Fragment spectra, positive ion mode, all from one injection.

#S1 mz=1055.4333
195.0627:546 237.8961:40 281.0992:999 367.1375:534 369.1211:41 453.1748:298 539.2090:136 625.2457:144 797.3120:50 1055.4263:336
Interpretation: Ion C48H72NaO24+, likely [M+Na]+ of C48H72O24; structure open. Class: Carboxylic acids and derivatives. tR 11.5 min.
Possible structures for C48H72O24 [M+Na]+ (probability): CC1CC(=O)OC(C)CC(=O)OC(C)CC(=O)OC(C)CC(=O)OC(C)CC(=O)OC(C)CC(=O)OC(C)CC(=O)OC(C)CC(=O)OC(C)CC(=O)OC(C)CC(=O)OC(C)CC(=O)OC(C)CC(=O)O1 (in silico), p=19% | none of these, p=81%
Annotated peaks: 195.0627: C8H12NaO4+ | 281.0992: C12H18NaO6+ | 797.3120: C34H53O21+ | 1055.4263: C48H72NaO24+ (precursor)

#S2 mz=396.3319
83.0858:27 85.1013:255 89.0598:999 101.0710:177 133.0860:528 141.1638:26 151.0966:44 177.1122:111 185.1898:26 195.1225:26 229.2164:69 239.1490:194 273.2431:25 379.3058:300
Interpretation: [M+NH4]+ of C20H42O6; a weak lead is 2-[2-[2-[2-(2-decoxyethoxy)ethoxy]ethoxy]ethoxy]ethanol, CCCCCCCCCCOCCOCCOCCOCCOCCO or something close to it. Class: Organooxygen compounds. tR 11.6 min.
Possible structures for C20H42O6 [M+NH4]+ (probability): 2-[2-[2-[2-(2-decoxyethoxy)ethoxy]ethoxy]ethoxy]ethanol, CCCCCCCCCCOCCOCCOCCOCCOCCO, p=51% | CCCCC(C)CCCCOCCOCCOCCOCCOCCO, p=6% | CCCCCCC(C)CCOCCOCCOCCOCCOCCO, p=5% | CC(C)CCCCCCCOCCOCCOCCOCCOCCO, p=4% | CCCCCC(C)CCCOCCOCCOCCOCCOCCO, p=4% | none of these, p=30%
Annotated peaks: 85.1013: C6H13+ | 89.0598: C4H9O2+ | 133.0860: C6H13O3+ | 151.0966: C6H15O4+ | 177.1122: C8H17O4+ | 239.1490: C10H23O6+ | 379.3058: C20H43O6+

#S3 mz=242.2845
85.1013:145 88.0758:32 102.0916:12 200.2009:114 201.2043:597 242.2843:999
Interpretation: The ion is C16H36N+. tR 11.7 min.

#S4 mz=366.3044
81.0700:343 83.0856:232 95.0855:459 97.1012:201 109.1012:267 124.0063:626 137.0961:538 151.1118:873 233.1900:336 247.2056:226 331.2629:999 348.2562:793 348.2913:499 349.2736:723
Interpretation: Fragments with one fitting formula: 109.1012 C8H13+, 97.1012 C7H13+, 95.0855 C7H11+, 83.0856 C6H11+, 81.0700 C6H9+. No formula scored well. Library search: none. tR 11.6 min.

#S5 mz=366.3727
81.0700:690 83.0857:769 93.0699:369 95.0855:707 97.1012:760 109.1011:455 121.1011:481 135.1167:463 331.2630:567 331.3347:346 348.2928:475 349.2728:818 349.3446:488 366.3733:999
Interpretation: The ion is C24H48NO+. tR 11.9 min.
Annotated peaks: 81.0700: C6H9+ | 83.0857: C6H11+ | 93.0699: C7H9+ | 95.0855: C7H11+ | 97.1012: C7H13+ | 109.1011: C8H13+ | 121.1011: C9H13+ | 135.1167: C10H15+ | 331.3347: C24H43+ | 349.3446: C24H45O+ | 366.3733: C24H48NO+ (precursor)

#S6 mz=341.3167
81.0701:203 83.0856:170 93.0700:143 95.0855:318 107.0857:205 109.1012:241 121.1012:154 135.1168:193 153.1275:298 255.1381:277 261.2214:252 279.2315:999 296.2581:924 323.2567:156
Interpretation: Precursor loses C2H7N to 296.2581. Fragments with one fitting formula: 135.1168 C10H15+, 121.1012 C9H13+, 109.1012 C8H13+, 107.0857 C8H11+, 95.0855 C7H11+, 93.0700 C7H9+, 83.0856 C6H11+, 81.0701 C6H9+. Ranked ion formulas (unconfirmed): C20H41N2O2+ (67% of fragment height). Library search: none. tR 11.8 min.

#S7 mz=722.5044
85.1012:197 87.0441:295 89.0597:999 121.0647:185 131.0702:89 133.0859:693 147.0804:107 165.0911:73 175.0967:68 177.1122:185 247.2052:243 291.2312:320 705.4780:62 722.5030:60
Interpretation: [M+NH4]+ of C37H68O12; a weak lead is CCCCCCCCCc1ccc(OCCOCCOCCOCCOCCOCCOCCOCCOCCOCCOCCO)cc1 or something close to it. Class: Phenol ethers. tR 12.0 min.
Possible structures for C37H68O12 [M+NH4]+ (probability): CCCCCCCCCc1ccc(OCCOCCOCCOCCOCCOCCOCCOCCOCCOCCOCCO)cc1, p=34% | CCCCCCC(C)(C)c1ccc(OCCOCCOCCOCCOCCOCCOCCOCCOCCOCCOCCO)cc1, p=9% | CCC(C)CCC(CC)c1ccc(OCCOCCOCCOCCOCCOCCOCCOCCOCCOCCOCCO)cc1, p=4% | none of these, p=53%
Annotated peaks: 85.1012: C6H13+ | 87.0441: C4H7O2+ | 89.0597: C4H9O2+ | 121.0647: C8H9O+ | 131.0702: C6H11O3+ | 133.0859: C6H13O3+ | 147.0804: C10H11O+ | 165.0911: C10H13O2+ | 175.0967: C8H15O4+ | 177.1122: C8H17O4+ | 247.2052: C17H27O+ | 291.2312: C19H31O2+ | 705.4780: C37H69O12+ | 722.5030: C37H72NO12+ (precursor)

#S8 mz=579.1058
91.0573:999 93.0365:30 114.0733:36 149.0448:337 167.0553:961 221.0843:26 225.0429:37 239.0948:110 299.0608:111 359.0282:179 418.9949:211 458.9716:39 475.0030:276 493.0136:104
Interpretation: Likely siloxane background ion. tR 11.9 min.

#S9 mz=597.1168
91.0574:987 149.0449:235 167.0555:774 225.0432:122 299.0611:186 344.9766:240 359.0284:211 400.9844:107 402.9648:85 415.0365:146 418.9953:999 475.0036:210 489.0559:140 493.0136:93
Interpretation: Likely siloxane background ion. tR 12.0 min.

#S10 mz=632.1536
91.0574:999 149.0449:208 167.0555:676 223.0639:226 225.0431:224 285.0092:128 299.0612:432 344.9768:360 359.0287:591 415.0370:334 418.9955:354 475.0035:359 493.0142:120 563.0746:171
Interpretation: Likely siloxane background ion. tR 11.8 min.

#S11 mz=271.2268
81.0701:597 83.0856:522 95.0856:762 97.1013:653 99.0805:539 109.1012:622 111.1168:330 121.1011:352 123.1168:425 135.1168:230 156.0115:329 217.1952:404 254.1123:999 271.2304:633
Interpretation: Precursor loses 3 H2O to 217.1952. Fragments with one fitting formula: 123.1168 C9H15+, 111.1168 C8H15+, 109.1012 C8H13+, 97.1013 C7H13+, 95.0856 C7H11+, 83.0856 C6H11+, 81.0701 C6H9+. No formula scored well. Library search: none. tR 11.7 min.

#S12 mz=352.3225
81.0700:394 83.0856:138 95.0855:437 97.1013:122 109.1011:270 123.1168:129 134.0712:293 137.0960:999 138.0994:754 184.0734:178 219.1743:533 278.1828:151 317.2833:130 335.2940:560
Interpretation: Tentative composition C22H42NO2+. A better scan would help confirm this. tR 12.1 min.
Annotated peaks: 81.0700: C6H9+ | 83.0856: C6H11+ | 95.0855: C7H11+ | 97.1013: C7H13+ | 109.1011: C8H13+ | 123.1168: C9H15+ | 137.0960: C9H13O+ | 317.2833: C22H37O+ | 335.2940: C22H39O2+

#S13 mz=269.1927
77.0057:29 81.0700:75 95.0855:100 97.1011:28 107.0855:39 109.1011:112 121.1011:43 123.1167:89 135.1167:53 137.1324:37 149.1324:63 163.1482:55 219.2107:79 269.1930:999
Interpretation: Tentative composition C16H29OS+. tR 12.0 min.
Annotated peaks: 77.0057: C2H5OS+ | 81.0700: C6H9+ | 95.0855: C7H11+ | 97.1011: C7H13+ | 107.0855: C8H11+ | 109.1011: C8H13+ | 121.1011: C9H13+ | 123.1167: C9H15+ | 135.1167: C10H15+ | 137.1324: C10H17+ | 149.1324: C11H17+ | 163.1482: C12H19+ | 219.2107: C16H27+ | 269.1930: C16H29OS+ (precursor)

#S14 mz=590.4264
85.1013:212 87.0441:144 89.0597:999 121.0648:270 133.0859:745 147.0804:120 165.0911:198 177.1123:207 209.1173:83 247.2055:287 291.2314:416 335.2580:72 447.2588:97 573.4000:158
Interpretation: [M+NH4]+ of C31H56O9; a weak lead is CCCCCCCCCc1ccc(OCCOCCOCCOCCOCCOCCOCCOCCO)cc1 or something close to it. Class: Phenol ethers. tR 12.1 min.
Possible structures for C31H56O9 [M+NH4]+ (probability): CCCCCCCCCc1ccc(OCCOCCOCCOCCOCCOCCOCCOCCO)cc1, p=30% | CCCCCCC(C)(C)c1ccc(OCCOCCOCCOCCOCCOCCOCCOCCO)cc1, p=20% | none of these, p=50%
Annotated peaks: 85.1013: C6H13+ | 87.0441: C4H7O2+ | 121.0648: C8H9O+ | 147.0804: C10H11O+ | 165.0911: C10H13O2+ | 209.1173: C12H17O3+ | 247.2055: C17H27O+ | 291.2314: C19H31O2+ | 447.2588: C22H39O9+ | 573.4000: C31H57O9+

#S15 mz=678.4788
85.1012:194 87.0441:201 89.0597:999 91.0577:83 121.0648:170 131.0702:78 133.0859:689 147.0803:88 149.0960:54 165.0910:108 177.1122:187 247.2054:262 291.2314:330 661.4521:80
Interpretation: [M+NH4]+ of C35H64O11; a weak lead is CCCCCCCCCc1ccc(OCCOCCOCCOCCOCCOCCOCCOCCOCCOCCO)cc1 or something close to it. Class: Phenol ethers. tR 12.0 min.
Possible structures for C35H64O11 [M+NH4]+ (probability): CCCCCCCCCc1ccc(OCCOCCOCCOCCOCCOCCOCCOCCOCCOCCO)cc1, p=18% | CCCCCCC(C)(C)c1ccc(OCCOCCOCCOCCOCCOCCOCCOCCOCCOCCO)cc1, p=14% | CC(C)CC(C)CC(C)c1ccc(OCCOCCOCCOCCOCCOCCOCCOCCOCCOCCO)cc1, p=6% | none of these, p=62%
Annotated peaks: 85.1012: C6H13+ | 87.0441: C4H7O2+ | 89.0597: C4H9O2+ | 121.0648: C8H9O+ | 131.0702: C6H11O3+ | 133.0859: C6H13O3+ | 147.0803: C10H11O+ | 149.0960: C10H13O+ | 165.0910: C10H13O2+ | 177.1122: C8H17O4+ | 247.2054: C17H27O+ | 291.2314: C19H31O2+ | 661.4521: C35H65O11+

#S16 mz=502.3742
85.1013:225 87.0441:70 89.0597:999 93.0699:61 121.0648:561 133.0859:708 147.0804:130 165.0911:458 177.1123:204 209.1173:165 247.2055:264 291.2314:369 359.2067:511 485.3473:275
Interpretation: [M+NH4]+ of C27H48O7; a weak lead is CCCCCCCCCc1ccc(OCCOCCOCCOCCOCCOCCO)cc1 or something close to it. Class: Benzene and substituted derivatives. tR 12.2 min.
Possible structures for C27H48O7 [M+NH4]+ (probability): CCCCCCC(C)(C)c1ccc(OCCOCCOCCOCCOCCOCCO)cc1, p=21% | CCCCCCCCCc1ccc(OCCOCCOCCOCCOCCOCCO)cc1, p=14% | none of these, p=65%
Annotated peaks: 85.1013: C6H13+ | 87.0441: C4H7O2+ | 93.0699: C7H9+ | 121.0648: C8H9O+ | 147.0804: C10H11O+ | 165.0911: C10H13O2+ | 209.1173: C12H17O3+ | 247.2055: C17H27O+ | 359.2067: C18H31O7+ | 485.3473: C27H49O7+

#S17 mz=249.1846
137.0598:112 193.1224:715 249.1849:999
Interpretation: [M+H]+ of C16H24O2, probably 3',5'-Bis(tert-butyl)-4'-hydroxyacetophenone, CC(=O)c1cc(C(C)(C)C)c(O)c(C(C)(C)C)c1. tR 11.6 min.
Possible structures for C16H24O2 [M+H]+ (probability): 3',5'-Bis(tert-butyl)-4'-hydroxyacetophenone, CC(=O)c1cc(C(C)(C)C)c(O)c(C(C)(C)C)c1, p=86% | 1-(3,5-dibutyl-4-hydroxyphenyl)ethanone, CCCCc1cc(C(C)=O)cc(CCCC)c1O, p=4% | none of these, p=10%
Annotated peaks: 137.0598: C8H9O2+ | 193.1224: C12H17O2+ | 249.1849: C16H25O2+ (precursor)

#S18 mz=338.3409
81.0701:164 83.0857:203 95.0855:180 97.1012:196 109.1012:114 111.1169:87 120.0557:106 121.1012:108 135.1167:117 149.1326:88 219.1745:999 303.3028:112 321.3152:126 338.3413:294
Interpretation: The ion is C22H44NO+. tR 11.8 min.
Annotated peaks: 81.0701: C6H9+ | 83.0857: C6H11+ | 95.0855: C7H11+ | 97.1012: C7H13+ | 109.1012: C8H13+ | 111.1169: C8H15+ | 121.1012: C9H13+ | 135.1167: C10H15+ | 149.1326: C11H17+ | 303.3028: C22H39+ | 321.3152: C22H41O+ | 338.3413: C22H44NO+ (precursor)

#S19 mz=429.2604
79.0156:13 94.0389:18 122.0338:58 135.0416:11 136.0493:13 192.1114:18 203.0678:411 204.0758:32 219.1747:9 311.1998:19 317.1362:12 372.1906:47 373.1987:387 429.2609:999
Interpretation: Tentative composition C24H38NaO5+. tR 12.0 min.
Annotated peaks: 203.0678: C10H12NaO3+ | 372.1906: C20H29NaO5+• | 373.1987: C20H30NaO5+ | 429.2609: C24H38NaO5+ (precursor)

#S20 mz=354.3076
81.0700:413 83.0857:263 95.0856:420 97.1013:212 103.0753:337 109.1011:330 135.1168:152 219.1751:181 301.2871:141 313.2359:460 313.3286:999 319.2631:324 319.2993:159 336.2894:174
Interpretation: Fragments with one fitting formula: 135.1168 C10H15+, 109.1011 C8H13+, 97.1013 C7H13+, 95.0856 C7H11+, 83.0857 C6H11+, 81.0700 C6H9+. No formula scored well. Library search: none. tR 11.8 min.

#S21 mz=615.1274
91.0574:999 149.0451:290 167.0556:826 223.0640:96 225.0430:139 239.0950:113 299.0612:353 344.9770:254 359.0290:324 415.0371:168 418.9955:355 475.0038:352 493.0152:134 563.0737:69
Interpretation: Likely siloxane background ion. tR 11.8 min.

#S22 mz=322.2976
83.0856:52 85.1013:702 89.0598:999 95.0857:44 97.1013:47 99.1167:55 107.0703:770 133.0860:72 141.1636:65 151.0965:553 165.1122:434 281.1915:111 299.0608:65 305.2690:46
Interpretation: [M+NH4]+ of C17H36O4; a weak lead is 2-[2-(2-undecoxyethoxy)ethoxy]ethanol, CCCCCCCCCCCOCCOCCOCCO or something close to it. Class: Organooxygen compounds. tR 12.2 min.
Possible structures for C17H36O4 [M+NH4]+ (probability): 2-[2-(2-undecoxyethoxy)ethoxy]ethanol, CCCCCCCCCCCOCCOCCOCCO, p=64% | 2-[2-[2-(9-methyldecoxy)ethoxy]ethoxy]ethanol, CC(C)CCCCCCCCOCCOCCOCCO, p=7% | none of these, p=29%
Annotated peaks: 83.0856: C6H11+ | 85.1013: C6H13+ | 95.0857: C7H11+ | 97.1013: C7H13+ | 99.1167: C7H15+ | 107.0703: C4H11O3+ | 141.1636: C10H21+ | 151.0965: C6H15O4+ | 165.1122: C7H17O4+ | 305.2690: C17H37O4+

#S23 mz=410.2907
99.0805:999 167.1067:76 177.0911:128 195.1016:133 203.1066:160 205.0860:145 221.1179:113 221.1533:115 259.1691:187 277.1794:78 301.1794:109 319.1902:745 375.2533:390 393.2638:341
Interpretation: Ion C23H40NO5+, likely [M+NH4]+ of C23H36O5; structure open. tR 11.6 min.
Annotated peaks: 99.0805: C6H11O+ | 167.1067: C10H15O2+ | 177.0911: C11H13O2+ | 195.1016: C11H15O3+ | 203.1066: C13H15O2+ | 205.0860: C12H13O3+ | 221.1179: C13H17O3+ | 221.1533: C14H21O2+ | 277.1794: C17H25O3+ | 375.2533: C23H35O4+ | 393.2638: C23H37O5+

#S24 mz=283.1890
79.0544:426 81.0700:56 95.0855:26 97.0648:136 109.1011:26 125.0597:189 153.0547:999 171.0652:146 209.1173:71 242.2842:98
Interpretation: Fragments with one fitting formula: 81.0700 C6H9+, 79.0544 C6H7+. Ranked ion formulas (unconfirmed): C16H27O4+ (91% of fragment height). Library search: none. tR 12.2 min.

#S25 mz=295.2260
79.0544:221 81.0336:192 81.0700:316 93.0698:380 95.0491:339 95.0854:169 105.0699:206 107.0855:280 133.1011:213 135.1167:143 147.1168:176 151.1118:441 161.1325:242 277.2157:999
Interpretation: Ion C18H31O3+, likely [M+H]+ of C18H30O3; structure open. Class: Fatty Acyls. tR 12.0 min.
Annotated peaks: 79.0544: C6H7+ | 81.0336: C5H5O+ | 81.0700: C6H9+ | 93.0698: C7H9+ | 95.0491: C6H7O+ | 95.0854: C7H11+ | 105.0699: C8H9+ | 107.0855: C8H11+ | 133.1011: C10H13+ | 135.1167: C10H15+ | 147.1168: C11H15+ | 151.1118: C10H15O+ | 161.1325: C12H17+ | 277.2157: C18H29O2+

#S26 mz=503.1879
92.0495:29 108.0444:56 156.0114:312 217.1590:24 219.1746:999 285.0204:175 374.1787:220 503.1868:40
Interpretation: Tentative composition C25H32ClN4O3S+. Class: Benzene and substituted derivatives. tR 11.6 min.
Possible structures for C25H31ClN4O3S [M+H]+ (probability): CC(C)(C)c1cc(CNc2ccc(S(=O)(=O)Nc3ccc(Cl)nn3)cc2)cc(C(C)(C)C)c1O (in silico), p=14% | none of these, p=86%
Annotated peaks: 108.0444: C6H6NO+ | 156.0114: C6H6NO2S+ | 219.1746: C15H23O+ | 285.0204: C10H10ClN4O2S+ | 374.1787: C21H28NO3S+ | 503.1868: C25H32ClN4O3S+ (precursor)

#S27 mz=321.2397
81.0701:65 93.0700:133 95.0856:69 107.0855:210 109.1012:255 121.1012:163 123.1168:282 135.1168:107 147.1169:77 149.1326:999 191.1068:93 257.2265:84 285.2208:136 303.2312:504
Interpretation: Ion C20H33O3+, likely [M+H]+ of C20H32O3; structure open. Class: Prenol lipids. tR 11.4 min.
Annotated peaks: 81.0701: C6H9+ | 93.0700: C7H9+ | 95.0856: C7H11+ | 107.0855: C8H11+ | 109.1012: C8H13+ | 121.1012: C9H13+ | 123.1168: C9H15+ | 135.1168: C10H15+ | 147.1169: C11H15+ | 149.1326: C11H17+ | 191.1068: C12H15O2+ | 257.2265: C19H29+ | 285.2208: C20H29O+ | 303.2312: C20H31O2+

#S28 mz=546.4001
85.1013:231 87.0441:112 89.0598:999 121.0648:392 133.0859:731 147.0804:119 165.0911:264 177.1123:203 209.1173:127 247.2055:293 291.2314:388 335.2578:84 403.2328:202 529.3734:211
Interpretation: [M+NH4]+ of C29H52O8; a weak lead is CCCCCCCCCc1ccc(OCCOCCOCCOCCOCCOCCOCCO)cc1 or something close to it. Class: Benzene and substituted derivatives. tR 12.2 min.
Possible structures for C29H52O8 [M+NH4]+ (probability): CCCCCCCCCc1ccc(OCCOCCOCCOCCOCCOCCOCCO)cc1, p=22% | CCCCCCC(C)(C)c1ccc(OCCOCCOCCOCCOCCOCCOCCO)cc1, p=18% | none of these, p=60%
Annotated peaks: 85.1013: C6H13+ | 87.0441: C4H7O2+ | 121.0648: C8H9O+ | 147.0804: C10H11O+ | 165.0911: C10H13O2+ | 209.1173: C12H17O3+ | 247.2055: C17H27O+ | 291.2314: C19H31O2+ | 403.2328: C20H35O8+ | 529.3734: C29H53O8+

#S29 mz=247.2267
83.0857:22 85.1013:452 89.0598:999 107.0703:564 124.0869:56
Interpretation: [M+H]+ of C14H30O3; a weak lead is 2-(2-decoxyethoxy)ethanol, CCCCCCCCCCOCCOCCO or something close to it. Class: Organooxygen compounds. tR 11.8 min.
Possible structures for C14H30O3 [M+H]+ (probability): 2-(2-decoxyethoxy)ethanol, CCCCCCCCCCOCCOCCO, p=61% | 2-[2-(8-methylnonoxy)ethoxy]ethanol, CC(C)CCCCCCCOCCOCCO, p=5% | none of these, p=34%
Annotated peaks: 85.1013: C6H13+ | 107.0703: C4H11O3+
